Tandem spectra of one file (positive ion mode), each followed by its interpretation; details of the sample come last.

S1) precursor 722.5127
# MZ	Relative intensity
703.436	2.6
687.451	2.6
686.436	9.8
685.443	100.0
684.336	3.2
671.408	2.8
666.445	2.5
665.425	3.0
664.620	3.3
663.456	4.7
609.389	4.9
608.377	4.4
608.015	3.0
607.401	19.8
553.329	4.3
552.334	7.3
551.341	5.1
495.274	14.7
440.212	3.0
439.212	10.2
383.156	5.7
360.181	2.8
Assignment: Tentative composition C39H74NNaO7P+. This ion alone may not settle the call. Much of the strong signal is not assigned to this ion. tR 7.5 min.

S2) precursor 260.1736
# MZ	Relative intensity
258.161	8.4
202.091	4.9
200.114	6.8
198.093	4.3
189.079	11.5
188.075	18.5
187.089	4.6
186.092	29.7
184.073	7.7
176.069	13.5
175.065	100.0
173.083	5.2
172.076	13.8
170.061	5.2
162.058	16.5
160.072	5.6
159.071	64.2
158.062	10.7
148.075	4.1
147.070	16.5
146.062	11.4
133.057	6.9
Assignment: Probably not a sample metabolite as such: calcium adduct ion, CaC15H26N+. Estimated probability 0.82. tR 3.7 min.

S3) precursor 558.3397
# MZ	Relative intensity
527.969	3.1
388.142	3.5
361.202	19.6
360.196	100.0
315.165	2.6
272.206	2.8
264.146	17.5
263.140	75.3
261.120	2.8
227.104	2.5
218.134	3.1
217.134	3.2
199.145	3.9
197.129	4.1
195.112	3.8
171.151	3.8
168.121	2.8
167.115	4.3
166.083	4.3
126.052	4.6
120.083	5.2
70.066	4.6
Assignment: Tentative composition C28H44N7O5+. This ion alone may not settle the call. Estimated probability 0.67. tR 2.8 min.
Peak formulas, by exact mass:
m/z 360.196 C13H26N7O5+
m/z 197.129 C10H17N2O2+
m/z 167.115 C4H15N4O3+
m/z 70.066 C4H8N+

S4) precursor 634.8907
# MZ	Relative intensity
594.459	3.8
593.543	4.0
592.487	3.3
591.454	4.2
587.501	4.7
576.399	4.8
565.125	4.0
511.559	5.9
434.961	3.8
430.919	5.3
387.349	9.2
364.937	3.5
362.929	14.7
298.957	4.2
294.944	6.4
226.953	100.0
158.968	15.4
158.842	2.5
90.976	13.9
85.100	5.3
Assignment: Reads as inorganic or metal-containing ion. Estimated probability 0.80. tR 8.4 min.

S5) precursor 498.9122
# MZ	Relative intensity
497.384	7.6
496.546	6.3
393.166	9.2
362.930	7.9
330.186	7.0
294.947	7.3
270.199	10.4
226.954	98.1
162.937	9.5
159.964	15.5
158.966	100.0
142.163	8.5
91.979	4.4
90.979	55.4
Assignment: Reads as inorganic or metal-containing ion. Estimated probability 0.80. tR 8.5 min.

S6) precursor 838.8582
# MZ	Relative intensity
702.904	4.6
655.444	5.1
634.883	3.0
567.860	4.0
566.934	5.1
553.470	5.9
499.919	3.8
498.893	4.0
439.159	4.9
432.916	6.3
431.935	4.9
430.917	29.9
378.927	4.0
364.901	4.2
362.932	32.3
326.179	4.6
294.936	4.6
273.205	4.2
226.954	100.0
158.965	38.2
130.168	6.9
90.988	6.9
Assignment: Probably not a sample metabolite as such: salt cluster ion, C12H8O20F6Na11+. Estimated probability 0.89. tR 8.5 min.

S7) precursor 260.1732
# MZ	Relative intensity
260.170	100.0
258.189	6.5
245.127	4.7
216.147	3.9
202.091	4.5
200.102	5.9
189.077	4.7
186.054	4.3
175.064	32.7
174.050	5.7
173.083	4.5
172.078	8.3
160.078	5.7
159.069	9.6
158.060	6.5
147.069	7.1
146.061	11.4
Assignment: Probably not a sample metabolite as such: calcium adduct ion, CaC15H26N+. A better scan would help confirm this. Estimated probability 0.71. tR 7.8 min.

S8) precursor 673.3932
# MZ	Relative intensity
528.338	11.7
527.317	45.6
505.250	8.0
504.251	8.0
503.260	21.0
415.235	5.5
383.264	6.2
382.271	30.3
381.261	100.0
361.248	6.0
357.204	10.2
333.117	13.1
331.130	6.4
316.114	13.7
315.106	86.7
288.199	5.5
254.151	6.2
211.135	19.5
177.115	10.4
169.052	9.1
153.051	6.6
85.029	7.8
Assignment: Tentative composition C36H58NaO10+. Estimated probability 0.52. tR 4.9 min.
Peak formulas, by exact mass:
m/z 211.135 C12H19O3+
m/z 153.051 C6H10NaO3+
m/z 85.029 C4H5O2+

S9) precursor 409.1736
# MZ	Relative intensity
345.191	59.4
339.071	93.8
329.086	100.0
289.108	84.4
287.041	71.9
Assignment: Tentative composition C21H26N2NaO5+. tR 4.0 min.

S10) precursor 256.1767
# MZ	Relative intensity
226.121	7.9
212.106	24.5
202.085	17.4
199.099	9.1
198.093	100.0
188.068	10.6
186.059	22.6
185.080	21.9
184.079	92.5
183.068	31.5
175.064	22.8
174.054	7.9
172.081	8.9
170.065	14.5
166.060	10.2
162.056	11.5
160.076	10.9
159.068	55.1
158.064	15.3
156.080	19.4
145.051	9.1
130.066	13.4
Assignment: Probably not a sample metabolite as such: magnesium adduct ion, MgC13H25N2Na+. Estimated probability 0.52. tR 3.8 min.

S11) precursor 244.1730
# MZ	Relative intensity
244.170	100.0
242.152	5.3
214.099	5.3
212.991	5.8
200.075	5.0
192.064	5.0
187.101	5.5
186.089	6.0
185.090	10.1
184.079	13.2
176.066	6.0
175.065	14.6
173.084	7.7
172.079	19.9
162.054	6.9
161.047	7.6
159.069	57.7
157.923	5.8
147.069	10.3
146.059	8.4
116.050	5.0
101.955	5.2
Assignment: C16H22NO+; most likely C16H21NO as [M+H]+. No structure assigned. A better scan would help confirm this. Estimated probability 0.70. tR 3.6 min.
Candidates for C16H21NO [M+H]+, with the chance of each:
8% HHQ, CCCCCCCc1cc(=O)c2ccccc2[nH]1
4% 2-(5-methylhexyl)-1H-quinolin-4-one, CC(C)CCCCc1cc(=O)c2ccccc2[nH]1
88% other
Peak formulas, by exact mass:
m/z 244.170 precursor
m/z 186.089 C12H12NO+ (loss of C4H10)
m/z 146.059 C9H8NO+ (loss of C7H14)
m/z 116.050 C8H6N+

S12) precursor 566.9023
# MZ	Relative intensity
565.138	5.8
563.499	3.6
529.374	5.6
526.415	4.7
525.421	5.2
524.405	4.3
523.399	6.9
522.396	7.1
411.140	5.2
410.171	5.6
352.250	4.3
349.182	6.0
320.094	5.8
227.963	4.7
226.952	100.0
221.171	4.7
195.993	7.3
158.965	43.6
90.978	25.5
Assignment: Reads as inorganic or metal-containing ion. Estimated probability 0.80. tR 8.4 min.

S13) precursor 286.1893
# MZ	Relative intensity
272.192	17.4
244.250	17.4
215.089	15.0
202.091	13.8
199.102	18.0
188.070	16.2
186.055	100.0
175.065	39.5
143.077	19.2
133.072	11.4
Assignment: Probably not a sample metabolite as such: calcium adduct ion, CaC17H28N+. A better scan would help confirm this. Estimated probability 0.69. tR 6.4 min.

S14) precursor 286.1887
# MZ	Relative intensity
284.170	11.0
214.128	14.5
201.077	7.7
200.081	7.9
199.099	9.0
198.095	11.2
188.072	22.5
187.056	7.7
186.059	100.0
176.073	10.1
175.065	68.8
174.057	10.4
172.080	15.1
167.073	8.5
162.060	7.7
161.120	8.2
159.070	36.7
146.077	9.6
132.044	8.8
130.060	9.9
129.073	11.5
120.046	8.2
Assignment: Probably not a sample metabolite as such: calcium adduct ion, CaC17H28N+. A better scan would help confirm this. Estimated probability 0.77. tR 7.2 min.

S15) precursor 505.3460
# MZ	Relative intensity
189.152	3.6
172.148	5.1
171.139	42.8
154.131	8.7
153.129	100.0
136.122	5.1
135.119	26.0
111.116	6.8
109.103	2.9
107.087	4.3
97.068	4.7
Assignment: [M+H]+ of C26H48O9; probably Rha-C10-C10, CCCCCCCC(CC(=O)O)OC(=O)CC(CCCCCCC)OC1OC(C)C(O)C(O)C1O or a near isomer. Much of the strong signal is not assigned to this ion. tR 5.3 min.

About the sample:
Source: Pseudomonas aeruginosa
Acquired on: microTOF LC
Study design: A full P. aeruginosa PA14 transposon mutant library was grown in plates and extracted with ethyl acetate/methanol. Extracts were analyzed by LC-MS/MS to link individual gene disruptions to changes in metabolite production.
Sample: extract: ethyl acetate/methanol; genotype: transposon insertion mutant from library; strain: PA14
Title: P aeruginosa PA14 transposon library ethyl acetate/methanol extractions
